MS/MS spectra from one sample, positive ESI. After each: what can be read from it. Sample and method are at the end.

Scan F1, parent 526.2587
m/z:219.175, rel:999, ion:C15H23O+ | m/z:308.091, rel:356, ion:C10H18N3O6S+ | m/z:76.022, rel:214, ion:C2H6NS+ | m/z:203.143, rel:205, ion:C14H19O+ | m/z:179.049, rel:175 | m/z:162.022, rel:111, ion:C5H8NO3S+ | m/z:341.305, rel:109 | m/z:88.039, rel:76, ion:C3H6NO2+ | m/z:84.045, rel:66, ion:C4H6NO+ | m/z:70.065, rel:55, ion:C4H8N+.
-> Likely formula C25H39N3O7S ([M+H]+, ion C25H40N3O7S+). Class: Carboxylic acids and derivatives. (p = 0.90). It comes off at 156 s.
Chance of each structure for C25H39N3O7S [M+H]+: CC(C)(C)c1cc(CSCC(NC(=O)CCC(N)C(=O)O)C(=O)NCC(=O)O)cc(C(C)(C)C)c1O, p=0.30; something else, p=0.70

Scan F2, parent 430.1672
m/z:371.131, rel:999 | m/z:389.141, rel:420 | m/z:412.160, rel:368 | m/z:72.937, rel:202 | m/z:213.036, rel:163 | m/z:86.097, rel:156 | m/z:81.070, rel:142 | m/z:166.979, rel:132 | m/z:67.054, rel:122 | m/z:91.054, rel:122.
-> Tentative formulas, best first: C17H29NNaO10+ (score 0.32, explains 73%). By mass alone: 91.054 C7H7+, 86.097 C5H12N+, 81.070 C6H9+, 67.054 C5H7+. It comes off at 168 s.

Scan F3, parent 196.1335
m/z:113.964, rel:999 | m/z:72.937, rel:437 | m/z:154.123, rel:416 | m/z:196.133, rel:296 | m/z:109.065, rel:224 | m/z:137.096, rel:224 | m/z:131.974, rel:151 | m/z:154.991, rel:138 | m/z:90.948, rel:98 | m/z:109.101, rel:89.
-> Tentative composition C11H18NO2+. Some main peaks are unassigned, so the spectrum may be mixed. It comes off at 158 s.

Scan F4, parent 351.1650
m/z:70.065, rel:999, ion:C4H8N+ | m/z:84.081, rel:688, ion:C5H10N+ | m/z:120.081, rel:539, ion:C8H10N+ | m/z:129.102, rel:333, ion:C6H13N2O+ | m/z:147.113, rel:224, ion:C6H15N2O2+ | m/z:84.045, rel:166, ion:C4H6NO+ | m/z:130.086, rel:153, ion:C6H12NO2+ | m/z:101.071, rel:152, ion:C4H9N2O+ | m/z:72.081, rel:132, ion:C4H10N+ | m/z:175.120, rel:129, ion:C6H15N4O2+ loss of C10H8O3.
-> Tentative composition C16H23N4O5+. (p = 0.58). It comes off at 34 s.
Chance of each structure for C16H22N4O5 [M+H]+: Gly-Phe-Gln, NCC(=O)NC(Cc1ccccc1)C(=O)NC(CCC(N)=O)C(=O)O, p=0.12; something else, p=0.88

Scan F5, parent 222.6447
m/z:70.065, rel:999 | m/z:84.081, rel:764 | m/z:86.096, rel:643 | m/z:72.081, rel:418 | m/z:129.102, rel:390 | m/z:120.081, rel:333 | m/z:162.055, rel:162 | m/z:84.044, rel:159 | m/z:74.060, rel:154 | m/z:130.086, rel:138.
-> Unassigned. It comes off at 36 s.

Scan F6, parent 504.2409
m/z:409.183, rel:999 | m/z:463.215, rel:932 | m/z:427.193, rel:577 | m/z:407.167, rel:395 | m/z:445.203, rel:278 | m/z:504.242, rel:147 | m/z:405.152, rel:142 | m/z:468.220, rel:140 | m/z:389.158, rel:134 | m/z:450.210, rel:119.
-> Losses from the precursor: 2 H2O to 468.220, 3 H2O to 450.210. It comes off at 164 s.

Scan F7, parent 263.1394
m/z:263.139, rel:999, ion:C14H19N2O3+ (precursor) | m/z:221.129, rel:617, ion:C12H17N2O2+ loss of C2H2O | m/z:110.097, rel:139, ion:C7H12N+ loss of C7H7NO3 | m/z:161.108, rel:45, ion:C10H13N2+ loss of C4H6O3 | m/z:189.103, rel:45, ion:C11H13N2O+ loss of C3H6O2 | m/z:70.065, rel:36, ion:C4H8N+ loss of C10H11NO3 | m/z:219.113, rel:20 | m/z:82.065, rel:18 | m/z:122.097, rel:17 | m/z:159.092, rel:13.
-> Likely formula C14H18N2O3 ([M+H]+, ion C14H19N2O3+). (p = 0.82). It comes off at 152 s.

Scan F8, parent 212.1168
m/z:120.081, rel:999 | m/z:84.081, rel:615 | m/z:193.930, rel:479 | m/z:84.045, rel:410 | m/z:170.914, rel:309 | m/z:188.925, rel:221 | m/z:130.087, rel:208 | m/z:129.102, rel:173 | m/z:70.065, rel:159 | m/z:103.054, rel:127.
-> By mass alone: 120.081 C8H10N+, 103.054 C8H7+, 84.081 C5H10N+, 70.065 C4H8N+. It comes off at 34 s.

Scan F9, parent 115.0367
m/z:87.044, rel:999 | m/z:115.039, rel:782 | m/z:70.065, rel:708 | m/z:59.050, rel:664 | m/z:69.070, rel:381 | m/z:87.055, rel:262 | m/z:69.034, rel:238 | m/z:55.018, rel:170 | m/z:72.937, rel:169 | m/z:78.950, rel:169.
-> By mass alone: 59.050 C3H7O+. It comes off at 115 s.

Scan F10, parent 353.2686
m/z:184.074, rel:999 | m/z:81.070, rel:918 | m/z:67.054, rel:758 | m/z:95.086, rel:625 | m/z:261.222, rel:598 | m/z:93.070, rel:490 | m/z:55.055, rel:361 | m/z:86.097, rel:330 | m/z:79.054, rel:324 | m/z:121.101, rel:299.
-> By mass alone: 121.101 C9H13+, 95.086 C7H11+, 93.070 C7H9+, 86.097 C5H12N+, 81.070 C6H9+, 79.054 C6H7+, 67.054 C5H7+, 55.055 C4H7+. It comes off at 185 s.

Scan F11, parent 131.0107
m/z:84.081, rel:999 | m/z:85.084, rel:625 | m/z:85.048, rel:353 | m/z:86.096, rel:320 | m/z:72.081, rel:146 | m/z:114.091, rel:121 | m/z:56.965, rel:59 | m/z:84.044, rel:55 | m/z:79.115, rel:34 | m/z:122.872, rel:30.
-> No annotation. It comes off at 18 s.

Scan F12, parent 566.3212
m/z:104.107, rel:999, ion:C5H14NO+ | m/z:86.097, rel:434, ion:C5H12N+ | m/z:507.249, rel:413, ion:C25H41NaO7P+ loss of C3H9N | m/z:184.074, rel:269 | m/z:146.982, rel:208, ion:C2H5NaO4P+ | m/z:566.322, rel:153, ion:C28H50NNaO7P+ (precursor) | m/z:125.000, rel:97 | m/z:91.054, rel:77, ion:C7H7+ | m/z:60.081, rel:76, ion:C3H10N+ | m/z:67.054, rel:73, ion:C5H7+.
-> Tentatively the lipid LPC 20:4 (C28H50NO7P, [M+Na]+). (p = 0.54). It comes off at 197 s.

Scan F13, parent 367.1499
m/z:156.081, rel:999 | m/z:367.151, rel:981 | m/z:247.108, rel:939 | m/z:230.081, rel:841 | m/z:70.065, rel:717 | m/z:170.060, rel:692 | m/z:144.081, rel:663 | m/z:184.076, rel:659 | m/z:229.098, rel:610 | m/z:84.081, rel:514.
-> Possibly a dimer of the ion at 184.076. Tentative formulas, best first: C17H23N2O7+ (score 0.92, explains 100%). Top candidate: [M+H]+ of C17H22N2O7. Assuming C17H23N2O7+: assigned ions: 247.108 C13H15N2O3+, 230.081 C13H12NO3+, 229.098 C13H13N2O2+, 184.076 C12H10NO+, 170.060 C11H8NO+, 156.081 C11H10N+, 144.081 C10H10N+, 84.081 C5H10N+, 70.065 C4H8N+. It comes off at 37 s.

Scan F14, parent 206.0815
m/z:146.060, rel:999, ion:C9H8NO+ loss of C2H4O2 | m/z:189.075, rel:184 | m/z:147.064, rel:150 | m/z:121.065, rel:136, ion:C8H9O+ loss of C3H3NO2 | m/z:206.082, rel:112, ion:C11H12NO3+ (precursor) | m/z:116.053, rel:93 | m/z:160.043, rel:92 | m/z:56.965, rel:78 | m/z:100.022, rel:72 | m/z:156.959, rel:70.
-> Likely formula C11H11NO3 ([M+H]+, ion C11H12NO3+). (p = 0.88). It comes off at 114 s.

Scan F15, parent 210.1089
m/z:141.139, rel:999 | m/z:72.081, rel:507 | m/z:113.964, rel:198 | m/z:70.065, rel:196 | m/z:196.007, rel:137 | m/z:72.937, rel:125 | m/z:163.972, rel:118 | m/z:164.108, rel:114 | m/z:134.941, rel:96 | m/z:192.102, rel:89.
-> By mass alone: 72.081 C4H10N+, 70.065 C4H8N+. It comes off at 154 s.

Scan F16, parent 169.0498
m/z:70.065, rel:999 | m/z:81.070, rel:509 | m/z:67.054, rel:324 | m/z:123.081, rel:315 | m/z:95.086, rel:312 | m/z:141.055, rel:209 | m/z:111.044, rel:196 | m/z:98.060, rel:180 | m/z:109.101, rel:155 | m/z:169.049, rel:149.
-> Losses from the precursor: CO to 141.055. By mass alone: 141.055 C7H9O3+, 111.044 C6H7O2+, 81.070 C6H9+, 67.054 C5H7+. It comes off at 94 s.

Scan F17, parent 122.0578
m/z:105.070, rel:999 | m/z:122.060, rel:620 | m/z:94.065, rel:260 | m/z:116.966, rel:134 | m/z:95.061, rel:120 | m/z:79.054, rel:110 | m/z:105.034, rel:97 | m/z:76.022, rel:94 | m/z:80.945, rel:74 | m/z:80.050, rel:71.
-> Likely formula C7H7NO ([M+H]+, ion C7H8NO+). It comes off at 61 s.

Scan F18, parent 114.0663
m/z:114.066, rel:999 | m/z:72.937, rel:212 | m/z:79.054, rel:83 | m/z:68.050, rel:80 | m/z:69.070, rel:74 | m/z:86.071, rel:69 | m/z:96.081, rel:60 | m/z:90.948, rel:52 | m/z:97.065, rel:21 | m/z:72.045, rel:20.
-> The ion is C4H8N3O+. It comes off at 155 s.

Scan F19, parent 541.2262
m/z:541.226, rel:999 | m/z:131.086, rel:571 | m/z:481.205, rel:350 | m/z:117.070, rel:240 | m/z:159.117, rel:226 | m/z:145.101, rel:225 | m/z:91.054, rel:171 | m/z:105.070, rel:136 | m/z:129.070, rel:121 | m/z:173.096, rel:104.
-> Losses from the precursor: C2H4O2 to 481.205. By mass alone: 159.117 C12H15+, 145.101 C11H13+, 131.086 C10H11+, 129.070 C10H9+, 117.070 C9H9+, 105.070 C8H9+, 91.054 C7H7+. It comes off at 168 s.

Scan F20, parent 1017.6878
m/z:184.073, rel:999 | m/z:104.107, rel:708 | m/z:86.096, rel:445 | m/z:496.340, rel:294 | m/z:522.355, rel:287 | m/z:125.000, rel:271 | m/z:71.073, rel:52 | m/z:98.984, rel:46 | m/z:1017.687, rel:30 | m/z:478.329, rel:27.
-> By mass alone: 104.107 C5H14NO+, 86.096 C5H12N+. It comes off at 178 s.

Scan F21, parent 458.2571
m/z:228.048, rel:999, ion:C13H10NOS+ | m/z:422.237, rel:727, ion:C23H36NO4S+ loss of 2 H2O | m/z:301.216, rel:644, ion:C20H29O2+ loss of C3H11NO4S | m/z:81.070, rel:603, ion:C6H9+ | m/z:70.065, rel:527, ion:C4H8N+ | m/z:440.247, rel:505, ion:C23H38NO5S+ loss of H2O | m/z:117.070, rel:455, ion:C9H9+ | m/z:86.096, rel:425, ion:C5H12N+ | m/z:91.054, rel:412, ion:C7H7+ | m/z:300.127, rel:392, ion:C14H22NO4S+ loss of C9H18O2.
-> Tentative composition C23H40NO6S+. (p = 0.54). It comes off at 156 s.

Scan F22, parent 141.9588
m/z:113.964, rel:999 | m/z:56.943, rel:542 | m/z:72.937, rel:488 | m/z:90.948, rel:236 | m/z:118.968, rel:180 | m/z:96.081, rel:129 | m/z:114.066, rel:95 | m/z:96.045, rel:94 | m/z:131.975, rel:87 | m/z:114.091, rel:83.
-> Likely iron adduct ion: FeC3H4NO2+. (p = 0.97). It comes off at 162 s.

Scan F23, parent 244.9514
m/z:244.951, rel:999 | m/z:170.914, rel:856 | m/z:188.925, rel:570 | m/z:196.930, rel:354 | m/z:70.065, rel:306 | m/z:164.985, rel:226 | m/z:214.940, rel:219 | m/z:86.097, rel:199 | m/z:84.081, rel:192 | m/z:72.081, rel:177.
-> Likely iron adduct ion: FeC4H10O6Cl+. (p = 0.76). It comes off at 56 s.

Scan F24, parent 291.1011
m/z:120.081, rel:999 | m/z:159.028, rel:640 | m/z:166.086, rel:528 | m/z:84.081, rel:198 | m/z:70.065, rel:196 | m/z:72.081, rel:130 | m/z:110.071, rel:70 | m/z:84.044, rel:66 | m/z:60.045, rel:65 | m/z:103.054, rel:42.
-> By mass alone: 120.081 C8H10N+, 110.071 C5H8N3+, 84.081 C5H10N+, 84.044 C4H6NO+, 72.081 C4H10N+, 70.065 C4H8N+, 60.045 C2H6NO+. It comes off at 42 s.

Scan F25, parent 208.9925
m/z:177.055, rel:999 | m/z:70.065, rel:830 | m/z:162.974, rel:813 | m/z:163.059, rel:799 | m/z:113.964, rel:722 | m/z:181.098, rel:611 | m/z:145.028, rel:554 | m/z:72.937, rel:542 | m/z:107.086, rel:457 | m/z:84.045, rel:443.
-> Unassigned. It comes off at 161 s.

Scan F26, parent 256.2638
m/z:256.264, rel:999, ion:C16H34NO+ (precursor) | m/z:57.070, rel:162, ion:C4H9+ loss of C12H25NO | m/z:70.065, rel:157, ion:C4H8N+ loss of C12H26O | m/z:88.076, rel:153, ion:C4H10NO+ loss of C12H24 | m/z:69.070, rel:86, ion:C5H9+ loss of C11H25NO | m/z:84.081, rel:84, ion:C5H10N+ loss of C11H24O | m/z:102.092, rel:73, ion:C5H12NO+ loss of C11H22 | m/z:181.980, rel:72 | m/z:124.040, rel:71 | m/z:110.072, rel:66.
-> Likely formula C16H33NO ([M+H]+, ion C16H34NO+). (p = 0.88). It comes off at 52 s.
Chance of each structure for C16H33NO [M+H]+: Palmitamide, CCCCCCCCCCCCCCCC(N)=O, p=0.19; something else, p=0.81

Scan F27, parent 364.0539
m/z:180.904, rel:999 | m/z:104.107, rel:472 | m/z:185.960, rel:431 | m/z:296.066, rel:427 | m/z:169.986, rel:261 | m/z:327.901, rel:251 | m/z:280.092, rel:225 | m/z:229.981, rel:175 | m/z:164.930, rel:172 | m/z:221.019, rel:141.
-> Tentative composition C9H21KNNaO8P+. This ion alone may not settle the call. It comes off at 18 s.

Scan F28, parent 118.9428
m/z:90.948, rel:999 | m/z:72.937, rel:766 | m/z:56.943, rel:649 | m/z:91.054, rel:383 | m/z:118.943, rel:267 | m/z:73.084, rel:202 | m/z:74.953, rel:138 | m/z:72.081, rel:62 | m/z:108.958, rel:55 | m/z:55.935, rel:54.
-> Likely inorganic or metal-containing ion. (p = 0.80). It comes off at 86 s.

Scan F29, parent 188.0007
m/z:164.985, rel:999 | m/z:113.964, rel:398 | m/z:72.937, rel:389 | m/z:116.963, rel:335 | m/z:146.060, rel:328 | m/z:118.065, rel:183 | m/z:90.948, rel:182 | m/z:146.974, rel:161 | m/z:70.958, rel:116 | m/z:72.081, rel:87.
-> Likely inorganic or metal-containing ion. (p = 0.80). It comes off at 126 s.

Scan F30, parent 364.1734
m/z:364.174, rel:999, ion:C17H27NNaO6+ (precursor) | m/z:304.152, rel:215, ion:C15H23NNaO4+ loss of C2H4O2 | m/z:162.128, rel:102, ion:C11H16N+ | m/z:79.054, rel:93, ion:C6H7+ | m/z:93.070, rel:78, ion:C7H9+ | m/z:107.086, rel:75, ion:C8H11+ | m/z:81.070, rel:37, ion:C6H9+ | m/z:106.066, rel:35, ion:C7H8N+ | m/z:287.150, rel:29, ion:C14H23O6+ loss of C3H4NNa | m/z:143.086, rel:29, ion:C11H11+.
-> Likely formula C17H27NO6 ([M+Na]+, ion C17H27NNaO6+). (p = 0.72). It comes off at 166 s.

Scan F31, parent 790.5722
m/z:184.074, rel:999 | m/z:86.096, rel:562, ion:C5H12N+ | m/z:125.000, rel:236 | m/z:57.070, rel:174, ion:C4H9+ | m/z:605.551, rel:165 | m/z:146.982, rel:148, ion:C2H5NaO4P+ | m/z:71.086, rel:106, ion:C5H11+ | m/z:71.073, rel:90 | m/z:67.054, rel:77, ion:C5H7+ | m/z:81.070, rel:74, ion:C6H9+.
-> Tentative composition C44H82NNaO7P+. Class: Glycerophospholipids. (p = 0.56). It comes off at 194 s.

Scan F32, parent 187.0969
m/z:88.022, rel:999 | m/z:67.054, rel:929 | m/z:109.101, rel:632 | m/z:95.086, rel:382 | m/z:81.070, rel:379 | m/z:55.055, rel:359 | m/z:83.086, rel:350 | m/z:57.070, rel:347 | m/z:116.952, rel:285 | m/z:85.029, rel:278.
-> Losses from the precursor: C5H8O4 to 55.055. By mass alone: 109.101 C8H13+, 95.086 C7H11+, 85.029 C4H5O2+, 83.086 C6H11+, 81.070 C6H9+, 67.054 C5H7+, 57.070 C4H9+, 55.055 C4H7+. It comes off at 11 s.

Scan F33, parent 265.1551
m/z:120.081, rel:999, ion:C8H10N+ loss of C6H11NO3 | m/z:166.086, rel:469, ion:C9H12NO2+ loss of C5H9NO | m/z:70.065, rel:380, ion:C4H8N+ loss of C10H13NO3 | m/z:100.076, rel:315, ion:C5H10NO+ loss of C9H11NO2 | m/z:86.096, rel:303, ion:C5H12N+ loss of C9H9NO3 | m/z:122.071, rel:229 | m/z:84.081, rel:219, ion:C5H10N+ loss of C9H11NO3 | m/z:69.070, rel:203, ion:C5H9+ loss of C9H12N2O3 | m/z:72.081, rel:176, ion:C4H10N+ loss of C10H11NO3 | m/z:95.086, rel:151, ion:C7H11+ loss of C7H10N2O3.
-> Likely formula C14H20N2O3 ([M+H]+, ion C14H21N2O3+). Class: Carboxylic acids and derivatives. (p = 0.80). It comes off at 40 s.
Chance of each structure for C14H20N2O3 [M+H]+: Valylphenylalanine, CC(C)C(N)C(=O)NC(Cc1ccccc1)C(=O)O, p=0.22; 2-(5-aminopentanoylamino)-3-phenylpropanoic acid, NCCCCC(=O)NC(Cc1ccccc1)C(=O)O, p=0.04; something else, p=0.74

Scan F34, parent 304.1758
m/z:113.060, rel:999, ion:C6H9O2+ loss of C8H17NO4 | m/z:70.065, rel:121 | m/z:86.096, rel:107 | m/z:69.034, rel:91, ion:C4H5O+ | m/z:72.081, rel:62 | m/z:84.044, rel:60 | m/z:175.119, rel:33 | m/z:84.081, rel:28 | m/z:143.118, rel:27 | m/z:127.087, rel:26.
-> Likely C=C(C)C(=O)OCCOCCOCCOC(=O)C(=C)C (C14H22O6, [M+NH4]+). Class: Carboxylic acids and derivatives. (p = 0.73). It comes off at 39 s.
Chance of each structure for C14H22O6 [M+NH4]+: C=C(C)C(=O)OCCOCCOCCOC(=O)C(=C)C, p=0.73; something else, p=0.27

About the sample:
Source: Mus musculus
MS platform: Q Exactive
Setting: 7.5 cm from anus
Health: Chagas disease
Material: large intestine tissue
Time: 12 days post infection
Treatment: Trypanosoma cruzi infection
Method: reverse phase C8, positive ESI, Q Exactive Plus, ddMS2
Data set: Mice GIMap Large-Intestine Positive
Repository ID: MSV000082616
